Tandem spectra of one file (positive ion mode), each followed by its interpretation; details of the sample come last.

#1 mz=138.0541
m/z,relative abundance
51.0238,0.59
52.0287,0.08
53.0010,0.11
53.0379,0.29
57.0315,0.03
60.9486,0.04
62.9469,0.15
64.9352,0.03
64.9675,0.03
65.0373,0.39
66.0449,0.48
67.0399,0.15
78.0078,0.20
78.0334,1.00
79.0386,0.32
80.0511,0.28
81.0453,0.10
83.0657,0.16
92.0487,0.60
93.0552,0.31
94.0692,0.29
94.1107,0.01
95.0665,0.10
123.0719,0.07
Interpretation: [M]+ of C7H8NO2; a weak lead is Trigonelline, C[n+]1cccc(C(=O)[O-])c1 or something close to it. A better scan would help confirm this. (p = 0.62). Retention time: 3.6 min.
Peaks: 51.0238 = C4H3+; 53.0010 = C3HO+; 53.0379 = C4H5+; 65.0373 = C5H5+; 78.0334 = C5H4N+; 92.0487 = C6H6N+
Possible structures (probability): Trigonelline, C[n+]1cccc(C(=O)[O-])c1 as [M]+: 0.43; Homarine, C[n+]1ccccc1C(=O)[O-] as [M+H]+: 0.19; something else: 0.38

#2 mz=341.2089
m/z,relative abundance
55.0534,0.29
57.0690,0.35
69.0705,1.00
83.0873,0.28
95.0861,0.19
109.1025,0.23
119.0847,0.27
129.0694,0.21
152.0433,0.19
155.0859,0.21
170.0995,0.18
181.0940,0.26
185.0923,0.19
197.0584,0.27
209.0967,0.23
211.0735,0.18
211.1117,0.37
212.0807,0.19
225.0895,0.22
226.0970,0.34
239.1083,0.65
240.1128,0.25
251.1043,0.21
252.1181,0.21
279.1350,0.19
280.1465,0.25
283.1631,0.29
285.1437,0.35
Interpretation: Tentative composition C22H29O3+. (p = 0.55). Retention time: 3.7 min.
Peaks: 55.0534 = C4H7+; 57.0690 = C4H9+; 69.0705 = C5H9+; 95.0861 = C7H11+; 109.1025 = C8H13+; 119.0847 = C9H11+; 129.0694 = C10H9+; 155.0859 = C12H11+; 197.0584 = C13H9O2+; 209.0967 = C15H13O+; 211.0735 = C14H11O2+; 211.1117 = C15H15O+; 225.0895 = C15H13O2+; 239.1083 = C16H15O2+; 279.1350 = C19H19O2+

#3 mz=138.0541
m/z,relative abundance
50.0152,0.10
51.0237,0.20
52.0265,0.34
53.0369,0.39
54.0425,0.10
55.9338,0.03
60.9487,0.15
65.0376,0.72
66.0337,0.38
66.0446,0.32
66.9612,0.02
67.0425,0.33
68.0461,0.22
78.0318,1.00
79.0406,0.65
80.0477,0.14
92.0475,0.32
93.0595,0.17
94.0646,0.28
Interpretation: Composition C7H8NO2+; not identified further. A better scan would help confirm this. Retention time: 3.8 min.

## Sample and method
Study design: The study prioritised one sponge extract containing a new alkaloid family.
Method: UPLC-QTOF MS/MS, Agilent 6545
Run type: standard
Dataset: Marine Specimens Lab
Repository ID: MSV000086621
